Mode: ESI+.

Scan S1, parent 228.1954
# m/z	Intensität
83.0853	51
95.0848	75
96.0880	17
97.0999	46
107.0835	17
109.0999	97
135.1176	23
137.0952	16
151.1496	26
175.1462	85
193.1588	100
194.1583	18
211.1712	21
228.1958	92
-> Composition C13H26NO2+; not identified further. This scan alone may not settle the call. Observed at 3.3 min.

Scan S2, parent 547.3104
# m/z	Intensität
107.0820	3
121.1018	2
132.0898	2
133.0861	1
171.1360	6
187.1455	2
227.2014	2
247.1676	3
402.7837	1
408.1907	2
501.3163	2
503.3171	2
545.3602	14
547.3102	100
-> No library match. No confident formula. Fragments with one fitting formula: 133.0861 C6H13O3+. Observed at 3.7 min.

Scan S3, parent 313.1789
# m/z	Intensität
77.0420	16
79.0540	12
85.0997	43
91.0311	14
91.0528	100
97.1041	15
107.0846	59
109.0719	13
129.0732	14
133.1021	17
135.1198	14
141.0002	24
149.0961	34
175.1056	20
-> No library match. No confident formula. Fragments with one fitting formula: 149.0961 C10H13O+, 107.0846 C8H11+, 79.0540 C6H7+. Observed at 3.6 min.

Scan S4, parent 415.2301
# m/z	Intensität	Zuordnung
93.0699	3
95.0852	3
105.0687	5	C8H9+
107.0851	5	C8H11+
119.0852	100	C9H11+
120.0880	6
129.0538	3
133.0641	4
133.1008	8	C10H13+
135.0803	11	C9H11O+
175.1483	59	C13H19+
176.1492	9
233.1899	3
413.2584	3
-> C21H35O8+; most likely C21H34O8 as [M+H]+. No structure assigned. Observed at 3.8 min.
Ranked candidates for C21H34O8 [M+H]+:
CC(=O)OC(C)C=CC1=C(C)CC(OC2OC(CO)C(O)C(O)C2O)CC1(C)C (in silico), p=0.11
other, p=0.89

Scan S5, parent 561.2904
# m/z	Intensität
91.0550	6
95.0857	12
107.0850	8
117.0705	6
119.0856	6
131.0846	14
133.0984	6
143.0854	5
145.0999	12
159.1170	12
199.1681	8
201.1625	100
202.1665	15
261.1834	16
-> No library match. No confident formula. Fragments with one fitting formula: 159.1170 C12H15+, 145.0999 C11H13+, 143.0854 C11H11+, 131.0846 C10H11+, 119.0856 C9H11+, 107.0850 C8H11+, 95.0857 C7H11+. Observed at 3.8 min.

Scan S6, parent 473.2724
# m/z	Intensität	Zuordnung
134.0847	1
149.1294	1
175.1474	1	C13H19+
185.0090	1
199.1701	1
234.1888	1
251.1189	1
261.1277	1
319.1367	11
320.1375	1
415.2681	6	C22H39O7+ (loss of H3NaO2)
416.2295	1
416.2670	1
473.2730	100	C22H42NaO9+ precursor
-> [M+Na]+ of C22H42O9; best candidate, uncertain: CCCCCCCCCC(=O)OCCOCCOCCOCCOCCOCC(=O)O. Observed at 4.1 min.
Ranked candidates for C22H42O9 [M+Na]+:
CCCCCCCCCC(=O)OCCOCCOCCOCCOCCOCC(=O)O, p=0.53
other, p=0.47

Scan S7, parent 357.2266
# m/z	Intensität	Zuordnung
79.0535	13	C6H7+
81.0695	35	C6H9+
93.0701	17	C7H9+
95.0841	59
107.0842	42
109.0998	21
121.1001	34	C9H13+
125.0965	9	C8H13O+
135.1151	17
149.1326	15	C11H17+
177.1638	100	C13H21+
178.1681	17
235.2115	11
237.1836	20	C15H25O2+
-> C19H33O6+; most likely C19H32O6 as [M+H]+. No structure assigned. This scan alone may not settle the call. Observed at 4.1 min.

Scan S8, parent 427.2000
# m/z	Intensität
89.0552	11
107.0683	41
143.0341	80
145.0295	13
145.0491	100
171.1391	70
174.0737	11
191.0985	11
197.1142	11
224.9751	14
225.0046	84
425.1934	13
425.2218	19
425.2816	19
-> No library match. No confident formula. Observed at 3.4 min.

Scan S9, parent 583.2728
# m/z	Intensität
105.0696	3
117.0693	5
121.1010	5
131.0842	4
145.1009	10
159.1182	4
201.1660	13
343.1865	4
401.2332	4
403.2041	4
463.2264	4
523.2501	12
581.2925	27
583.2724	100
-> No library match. No confident formula. Precursor loses C2H4O2 to 523.2501. Fragments with one fitting formula: 145.1009 C11H13+, 121.1010 C9H13+, 117.0693 C9H9+, 105.0696 C8H9+. Observed at 3.8 min.

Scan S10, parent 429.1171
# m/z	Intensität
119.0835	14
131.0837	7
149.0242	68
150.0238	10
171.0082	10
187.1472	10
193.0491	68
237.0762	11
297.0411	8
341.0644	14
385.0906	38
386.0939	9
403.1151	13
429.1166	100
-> Ion formula probably C22H21O9+. Observed at 3.8 min.

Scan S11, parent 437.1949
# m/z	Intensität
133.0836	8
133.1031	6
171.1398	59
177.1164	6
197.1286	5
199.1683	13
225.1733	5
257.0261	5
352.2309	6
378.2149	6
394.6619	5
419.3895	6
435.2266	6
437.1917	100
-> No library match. No confident formula. Observed at 3.8 min.

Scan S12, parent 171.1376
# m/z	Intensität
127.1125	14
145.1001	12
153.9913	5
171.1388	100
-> C10H19O2+; most likely C10H18O2 as [M+H]+. No structure assigned. Observed at 3.5 min.

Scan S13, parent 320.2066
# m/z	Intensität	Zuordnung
79.0510	18
81.0700	67	C6H9+
95.0849	9	C7H11+
109.1028	9
123.1165	100	C9H15+
133.1026	10
163.1498	12
171.1372	22	C10H19O2+
179.1420	21	C12H19O+
181.1530	26
182.1593	10
183.1408	29
230.0126	13
261.1424	30
-> Ion formula probably C15H30NO6+. Observed at 3.5 min.

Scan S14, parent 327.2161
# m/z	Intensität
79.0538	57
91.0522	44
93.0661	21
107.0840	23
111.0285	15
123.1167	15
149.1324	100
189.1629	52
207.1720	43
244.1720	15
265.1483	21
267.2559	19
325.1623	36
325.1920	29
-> Ion formula probably C18H31O5+. Observed at 3.8 min.

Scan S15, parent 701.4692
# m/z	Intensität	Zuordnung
89.0597	9	C4H9O2+
133.0855	10	C6H13O3+
177.1120	5	C8H17O4+
199.1691	100	C12H23O2+
200.1729	11
221.1360	1
243.1952	3
331.2478	2
701.4684	2	C34H69O14+ precursor
-> [M+H]+ of C34H68O14; best candidate, uncertain: CCCCCCCCCC(=O)OCCOCCOCCOCCOCCOCCOCCOCCOCCOCCOCCOCCO. Likely class: Fatty Acyls. Observed at 3.9 min.
Ranked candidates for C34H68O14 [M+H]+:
CCCCCCCCCC(=O)OCCOCCOCCOCCOCCOCCOCCOCCOCCOCCOCCOCCO, p=0.58
other, p=0.42

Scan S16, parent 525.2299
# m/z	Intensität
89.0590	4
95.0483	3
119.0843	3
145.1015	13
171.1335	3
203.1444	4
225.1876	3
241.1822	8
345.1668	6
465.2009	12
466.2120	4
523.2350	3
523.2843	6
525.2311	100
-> Ion formula probably C24H38NaO11+. Observed at 3.3 min.

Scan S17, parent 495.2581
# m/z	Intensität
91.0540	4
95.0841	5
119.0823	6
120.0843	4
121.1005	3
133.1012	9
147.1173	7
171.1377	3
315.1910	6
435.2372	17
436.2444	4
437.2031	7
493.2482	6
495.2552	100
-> Ion formula probably C26H39O9+. Observed at 3.7 min.

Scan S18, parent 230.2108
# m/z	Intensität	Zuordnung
85.1019	3	C6H13+
128.9676	3
159.0744	3
184.1953	2
185.2092	3
189.0446	3
202.2150	36	C12H28NO+ (loss of CO)
212.1648	2
212.1999	19	C13H26NO+ (loss of H2O)
213.2042	4
222.2079	4
230.2123	100	C13H28NO2+ precursor
-> Ion formula probably C13H28NO2+. This scan alone may not settle the call. Observed at 3.8 min.

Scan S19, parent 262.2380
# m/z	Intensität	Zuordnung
85.1026	2
88.0743	9
116.9858	6
118.0838	3
123.0848	3
141.0893	2
145.0466	2
199.1835	5
200.1915	2
213.1571	2
214.2162	51	C13H28NO+ (loss of CH4O2)
215.2198	3
244.2307	4
262.2372	100	C14H32NO3+ precursor
-> C14H32NO3+; most likely C14H31NO3 as [M+H]+. No structure assigned. This scan alone may not settle the call. Observed at 3.3 min.

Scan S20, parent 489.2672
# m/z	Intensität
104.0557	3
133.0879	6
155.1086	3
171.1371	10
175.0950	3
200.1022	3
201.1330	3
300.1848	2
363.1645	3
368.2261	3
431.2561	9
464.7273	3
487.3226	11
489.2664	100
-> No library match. No confident formula. Observed at 3.5 min.

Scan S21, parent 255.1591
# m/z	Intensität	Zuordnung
81.0705	11	C6H9+
93.0689	9	C7H9+
95.0842	16
107.0854	16	C8H11+
109.0989	23
123.0780	11
135.0783	10
140.0853	13
149.1342	9
151.1459	11
193.1591	16	C13H21O+ (loss of CH2O3)
195.1372	100	C12H19O2+ (loss of C2H4O2)
196.1376	12
197.1491	12
-> Ion formula probably C14H23O4+. Observed at 3.3 min.
Ranked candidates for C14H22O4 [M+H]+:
[(E)-9,12-dioxododec-10-en-2-yl] acetate, CC(=O)OC(C)CCCCCCC(=O)C=CC=O, p=0.07
CC(=O)OOC(=O)C1C2CC(C)CCC21C(C)C, p=0.05
other, p=0.88

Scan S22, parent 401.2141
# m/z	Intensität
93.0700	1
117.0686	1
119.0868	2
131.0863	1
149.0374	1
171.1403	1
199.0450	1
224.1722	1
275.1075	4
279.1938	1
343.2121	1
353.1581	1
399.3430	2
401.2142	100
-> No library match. No confident formula. Fragments with one fitting formula: 93.0700 C7H9+. Observed at 3.5 min.

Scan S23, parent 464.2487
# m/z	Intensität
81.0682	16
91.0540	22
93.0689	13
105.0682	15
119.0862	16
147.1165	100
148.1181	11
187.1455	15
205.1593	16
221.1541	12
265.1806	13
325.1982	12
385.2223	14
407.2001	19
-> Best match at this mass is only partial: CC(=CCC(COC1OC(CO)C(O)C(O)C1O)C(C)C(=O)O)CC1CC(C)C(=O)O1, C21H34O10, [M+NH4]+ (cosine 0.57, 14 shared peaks). No confident formula. Fragments with one fitting formula: 147.1165 C11H15+, 93.0689 C7H9+, 91.0540 C7H7+. Observed at 3.3 min.

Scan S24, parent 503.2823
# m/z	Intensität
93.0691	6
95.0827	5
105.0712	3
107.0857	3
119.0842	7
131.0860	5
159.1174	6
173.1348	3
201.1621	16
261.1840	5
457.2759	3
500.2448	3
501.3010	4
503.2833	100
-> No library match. No confident formula. Precursor loses CH2O2 to 457.2759. Fragments with one fitting formula: 131.0860 C10H11+, 107.0857 C8H11+, 93.0691 C7H9+. Observed at 3.8 min.

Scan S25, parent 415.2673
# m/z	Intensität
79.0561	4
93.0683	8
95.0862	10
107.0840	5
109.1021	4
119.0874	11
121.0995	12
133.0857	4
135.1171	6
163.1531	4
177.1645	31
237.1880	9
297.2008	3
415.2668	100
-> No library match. No confident formula. Fragments with one fitting formula: 135.1171 C10H15+, 133.0857 C6H13O3+, 95.0862 C7H11+. Observed at 4.1 min.

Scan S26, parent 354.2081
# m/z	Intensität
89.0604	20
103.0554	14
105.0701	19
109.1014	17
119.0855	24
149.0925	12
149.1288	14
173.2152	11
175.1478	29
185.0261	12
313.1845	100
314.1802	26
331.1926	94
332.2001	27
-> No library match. No confident formula. Fragments with one fitting formula: 119.0855 C9H11+, 109.1014 C8H13+, 105.0701 C8H9+, 89.0604 C4H9O2+. Observed at 3.8 min.

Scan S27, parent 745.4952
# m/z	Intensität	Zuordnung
89.0595	10	C4H9O2+
133.0855	11	C6H13O3+
177.1121	5	C8H17O4+
199.1693	100	C12H23O2+
200.1730	13
221.1378	2
243.1963	3
287.2183	1
331.2498	2
649.4508	2
745.4963	2	C36H73O15+ precursor
-> [M+H]+ of C36H72O15; best candidate, uncertain: CCCCCCCCCC(=O)OCCOCCOCCOCCOCCOCCOCCOCCOCCOCCOCCOCCOCCO. Observed at 3.9 min.
Ranked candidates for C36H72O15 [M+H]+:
CCCCCCCCCC(=O)OCCOCCOCCOCCOCCOCCOCCOCCOCCOCCOCCOCCOCCO, p=0.68
other, p=0.32

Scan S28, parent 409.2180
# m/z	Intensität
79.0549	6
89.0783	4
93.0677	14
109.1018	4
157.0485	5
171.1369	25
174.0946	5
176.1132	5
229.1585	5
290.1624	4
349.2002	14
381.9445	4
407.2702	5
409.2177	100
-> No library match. No confident formula. Fragments with one fitting formula: 79.0549 C6H7+. Observed at 3.8 min.

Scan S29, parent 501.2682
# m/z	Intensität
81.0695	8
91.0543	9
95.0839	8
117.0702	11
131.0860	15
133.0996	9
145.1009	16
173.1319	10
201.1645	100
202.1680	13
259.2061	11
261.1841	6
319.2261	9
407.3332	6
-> C25H41O10+; most likely C25H40O10 as [M+H]+. No structure assigned. Observed at 3.8 min.

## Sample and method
Source: Homo sapiens
Instrument: maXis
Preparation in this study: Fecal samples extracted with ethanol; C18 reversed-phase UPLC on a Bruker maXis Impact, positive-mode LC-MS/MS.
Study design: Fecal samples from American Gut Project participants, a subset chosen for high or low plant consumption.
Run details: method: C18 RP-UPLC, Bruker maXis Impact, positive mode; extract: ethanol; material: feces
Data set: AGP high/low plant consumption subset
Repository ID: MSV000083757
